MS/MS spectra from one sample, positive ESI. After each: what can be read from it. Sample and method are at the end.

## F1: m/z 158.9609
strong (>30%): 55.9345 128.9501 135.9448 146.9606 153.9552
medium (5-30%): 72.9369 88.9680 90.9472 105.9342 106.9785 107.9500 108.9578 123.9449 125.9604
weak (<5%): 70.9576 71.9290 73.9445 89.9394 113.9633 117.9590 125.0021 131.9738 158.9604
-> Likely inorganic or metal-containing ion. Estimated probability 0.80. RT = 8.0 min

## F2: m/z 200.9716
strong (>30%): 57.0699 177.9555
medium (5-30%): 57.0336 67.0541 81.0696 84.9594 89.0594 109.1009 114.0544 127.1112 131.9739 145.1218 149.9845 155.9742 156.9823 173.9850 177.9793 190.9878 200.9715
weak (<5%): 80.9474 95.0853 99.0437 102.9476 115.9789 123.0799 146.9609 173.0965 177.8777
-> Likely iron adduct ion: FeC5H7NO4+. Estimated probability 0.96. RT = 8.0 min

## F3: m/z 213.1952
strong (>30%): 69.0696 [C5H9+ (loss of C7H16N2O)] 73.0394 [C2H5N2O+ (loss of C10H20)] 83.0852 [C6H11+ (loss of C6H14N2O)] 88.0753 [C4H10NO+ (loss of C8H15N)] 97.1007 [C7H13+ (loss of C5H12N2O)] 170.1895 [C11H24N+ (loss of HNCO)] 213.1958 [C12H25N2O+ precursor]
medium (5-30%): 55.0541 [C4H7+ (loss of C8H18N2O)] 57.0332 [C3H5O+ (loss of C9H20N2)] 57.0698 [C4H9+ (loss of C8H16N2O)] 61.0395 67.0539 [C5H7+ (loss of C7H18N2O)] 79.0541 [C6H7+ (loss of C6H18N2O)] 81.0695 [C6H9+ (loss of C6H16N2O)] 93.0694 [C7H9+ (loss of C5H16N2O)] 95.0852 [C7H11+ (loss of C5H14N2O)] 97.0642 [C6H9O+ (loss of C6H16N2)] 107.0848 [C8H11+ (loss of C4H14N2O)] 109.1006 [C8H13+ (loss of C4H12N2O)] 111.0798 [C7H11O+ (loss of C5H14N2)] 119.0851 121.1005 [C9H13+ (loss of C3H12N2O)] 135.1163 [C10H15+ (loss of C2H10N2O)] 149.1321 [C11H17+ (loss of CH8N2O)] 177.0898 177.1257 177.1629 195.1370
-> Likely formula C12H24N2O ([M+H]+, ion C12H25N2O+). Estimated probability 0.88. RT = 8.0 min.
Chance of each structure for C12H24N2O [M+H]+: C=CCCCCCCCCCNC(N)=O (in silico) (0.20) | 5-nonyl-4,5-dihydro-1,3-oxazol-2-amine, CCCCCCCCCC1CN=C(N)O1 (0.05) | none of these (0.75)

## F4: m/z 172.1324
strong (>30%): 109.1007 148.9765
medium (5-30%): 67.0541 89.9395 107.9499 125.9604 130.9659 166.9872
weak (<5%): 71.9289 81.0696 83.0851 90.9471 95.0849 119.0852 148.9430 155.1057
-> Likely formula C9H14O2 ([M+NH4]+, ion C9H18NO2+). Some main peaks are unassigned, so the spectrum may be mixed. RT = 8.1 min

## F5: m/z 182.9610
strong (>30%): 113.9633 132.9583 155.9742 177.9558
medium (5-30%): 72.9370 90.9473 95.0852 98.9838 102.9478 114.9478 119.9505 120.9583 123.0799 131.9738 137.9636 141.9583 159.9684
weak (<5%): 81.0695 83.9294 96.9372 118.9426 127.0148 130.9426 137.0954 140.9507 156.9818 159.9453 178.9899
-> Likely inorganic or metal-containing ion. Estimated probability 0.80. RT = 8.1 min

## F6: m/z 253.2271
strong (>30%): 253.2266 [C15H29N2O+ precursor]
medium (5-30%): 113.0706 [C5H9N2O+ (loss of C10H20)] 198.0804
weak (<5%): 51.0137 55.0542 [C4H7+ (loss of C11H22N2O)] 57.0699 [C4H9+ (loss of C11H20N2O)] 67.0542 [C5H7+ (loss of C10H22N2O)] 69.0335 [C4H5O+ (loss of C11H24N2)] 69.0445 [C3H5N2+ (loss of C12H24O)] 69.0698 [C5H9+ (loss of C10H20N2O)] 81.0695 [C6H9+ (loss of C9H20N2O)] 83.0853 [C6H11+ (loss of C9H18N2O)] 84.9595 85.1008 [C6H13+ (loss of C9H16N2O)] 91.0321 93.0695 [C7H9+ (loss of C8H20N2O)] 95.0851 [C7H11+ (loss of C8H18N2O)] 107.0845 [C8H11+ (loss of C7H18N2O)] 109.1008 [C8H13+ (loss of C7H16N2O)] 111.0797 [C7H11O+ (loss of C8H18N2)] 121.1009 [C9H13+ (loss of C6H16N2O)] 123.0799 [C8H11O+ (loss of C7H18N2)] 123.1166 [C9H15+ (loss of C6H14N2O)] 133.1013 [C10H13+ (loss of C5H16N2O)] 135.1165 [C10H15+ (loss of C5H14N2O)] 155.9747 175.1114 228.8041
-> Ion formula probably C15H29N2O+. Estimated probability 0.61. RT = 8.1 min.
Chance of each structure: 2-(3-decylimidazol-3-ium-1-yl)ethanol, CCCCCCCCCC[n+]1ccn(CCO)c1 as [M]+ (0.35) | 2-[2-[(E)-dec-6-enyl]-1,2-dihydroimidazol-3-yl]ethanol, CCCC=CCCCCCC1NC=CN1CCO as [M+H]+ (0.17) | none of these (0.48)

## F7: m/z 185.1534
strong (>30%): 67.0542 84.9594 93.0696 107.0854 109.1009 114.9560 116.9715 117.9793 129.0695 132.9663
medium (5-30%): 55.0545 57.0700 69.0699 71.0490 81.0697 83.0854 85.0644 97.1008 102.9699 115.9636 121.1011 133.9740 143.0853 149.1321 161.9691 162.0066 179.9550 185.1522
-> Likely formula C11H20O2 ([M+H]+, ion C11H21O2+). Some main peaks are unassigned, so the spectrum may be mixed. RT = 8.1 min

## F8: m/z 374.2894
strong (>30%): 200.2001 [C12H26NO+ (loss of C8H14O4)] 374.2890 [C20H40NO5+ precursor]
medium (5-30%): 88.0754 [C4H10NO+] 145.0492 [C6H9O4+] 174.1854 [C10H24NO+] 201.1113 [C10H17O4+ (loss of C10H23NO)] 218.2106 [C12H28NO2+ (loss of C8H12O3)]
weak (<5%): 57.0700 [C4H9+] 70.0651 [C4H8N+] 83.0620 83.0848 [C6H11+] 99.0433 102.0911 [C5H12NO+] 106.0858 [C4H12NO2+] 223.9490 228.2117 357.3069 358.0062
-> Ion formula probably C20H40NO5+. Estimated probability 0.58. RT = 8.2 min

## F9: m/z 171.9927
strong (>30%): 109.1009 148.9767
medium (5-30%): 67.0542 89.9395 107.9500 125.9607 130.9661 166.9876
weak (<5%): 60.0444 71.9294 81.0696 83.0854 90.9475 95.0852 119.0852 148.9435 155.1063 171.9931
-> Likely inorganic or metal-containing ion. Estimated probability 0.80. RT = 8.2 min

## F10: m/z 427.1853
strong (>30%): 234.1119 [C13H16NO3+ (loss of C10H11NO3)]
medium (5-30%): 135.0802 [C9H11O+] 161.0956 [C11H13O+] 173.0957 [C12H13O+] 427.1856 [C23H27N2O6+ precursor]
weak (<5%): 56.0496 [C3H6N+] 74.0233 100.0390 [C4H6NO2+] 147.0802
-> [M+H]+ of C23H26N2O6; best candidate, uncertain: CC(C)(c1ccc(OCC2CNC(=O)O2)cc1)c1ccc(OCC2CNC(=O)O2)cc1. Estimated probability 0.56. RT = 8.3 min.
Chance of each structure for C23H26N2O6 [M+H]+: CC(C)(c1ccc(OCC2CNC(=O)O2)cc1)c1ccc(OCC2CNC(=O)O2)cc1 (0.56) | none of these (0.44)

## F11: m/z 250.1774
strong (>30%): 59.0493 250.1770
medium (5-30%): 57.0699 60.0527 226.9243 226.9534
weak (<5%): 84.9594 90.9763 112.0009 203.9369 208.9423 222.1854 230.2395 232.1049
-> Composition C13H25NNaO2+; not identified further. This ion alone may not settle the call. RT = 8.3 min

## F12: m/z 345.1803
strong (>30%): 135.0800 [C9H11O+] 226.2157 234.1117 [C13H16NO3+ (loss of C6H9NO)]
weak (<5%): 173.0953 [C12H13O+ (loss of C7H12N2O3)]
-> Ion formula probably C19H25N2O4+. Estimated probability 0.73. RT = 8.4 min

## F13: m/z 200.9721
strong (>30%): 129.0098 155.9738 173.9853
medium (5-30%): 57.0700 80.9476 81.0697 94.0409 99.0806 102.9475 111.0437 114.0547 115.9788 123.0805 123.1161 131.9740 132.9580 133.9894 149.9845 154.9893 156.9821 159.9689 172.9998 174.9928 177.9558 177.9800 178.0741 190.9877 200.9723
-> Likely iron adduct ion: FeC5H7NO4+. A better scan would help confirm this. Estimated probability 0.94. RT = 8.4 min

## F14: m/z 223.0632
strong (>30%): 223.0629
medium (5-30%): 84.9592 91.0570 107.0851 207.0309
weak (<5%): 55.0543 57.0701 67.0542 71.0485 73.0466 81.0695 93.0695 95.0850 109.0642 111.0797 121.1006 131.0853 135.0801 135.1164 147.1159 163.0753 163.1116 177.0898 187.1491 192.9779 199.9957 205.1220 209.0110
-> No formula scored well. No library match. RT = 8.5 min

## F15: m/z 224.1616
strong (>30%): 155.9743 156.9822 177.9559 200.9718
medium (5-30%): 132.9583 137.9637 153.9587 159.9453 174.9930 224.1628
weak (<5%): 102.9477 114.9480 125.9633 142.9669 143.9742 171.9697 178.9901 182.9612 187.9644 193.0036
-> Composition C11H23NNaO2+; not identified further. This ion alone may not settle the call. Some main peaks are unassigned, so the spectrum may be mixed. RT = 8.5 min

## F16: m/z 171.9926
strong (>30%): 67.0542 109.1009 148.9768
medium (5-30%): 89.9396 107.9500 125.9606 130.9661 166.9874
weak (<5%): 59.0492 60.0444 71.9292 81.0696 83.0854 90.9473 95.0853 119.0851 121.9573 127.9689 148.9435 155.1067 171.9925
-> Likely inorganic or metal-containing ion. Estimated probability 0.80. RT = 8.6 min

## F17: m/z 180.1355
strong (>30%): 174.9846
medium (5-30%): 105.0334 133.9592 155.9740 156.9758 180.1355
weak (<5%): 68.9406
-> Composition C9H19NNaO+; not identified further. This ion alone may not settle the call. Some main peaks are unassigned, so the spectrum may be mixed. RT = 8.6 min

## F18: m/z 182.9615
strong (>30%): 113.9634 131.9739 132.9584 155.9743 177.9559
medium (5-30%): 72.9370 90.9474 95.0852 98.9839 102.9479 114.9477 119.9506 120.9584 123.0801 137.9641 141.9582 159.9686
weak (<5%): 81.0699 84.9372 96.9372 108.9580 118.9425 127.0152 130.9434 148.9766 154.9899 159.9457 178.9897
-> Likely inorganic or metal-containing ion. Estimated probability 0.80. RT = 8.7 min

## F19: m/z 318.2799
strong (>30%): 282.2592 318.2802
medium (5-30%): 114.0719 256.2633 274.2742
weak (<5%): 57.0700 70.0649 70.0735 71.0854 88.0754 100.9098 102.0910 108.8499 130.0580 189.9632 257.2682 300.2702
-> Losses from the precursor: H2O to 300.2702, 2 H2O to 282.2592. No formula scored well. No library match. RT = 8.7 min

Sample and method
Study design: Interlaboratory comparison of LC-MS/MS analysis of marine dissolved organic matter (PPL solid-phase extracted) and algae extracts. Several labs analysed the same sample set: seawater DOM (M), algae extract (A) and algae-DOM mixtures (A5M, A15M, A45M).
Method: laboratory 16
Run type: blank
Project: DOM LC-MS/MS Interlab Comparison 2020 COMPILED Dataset
MassIVE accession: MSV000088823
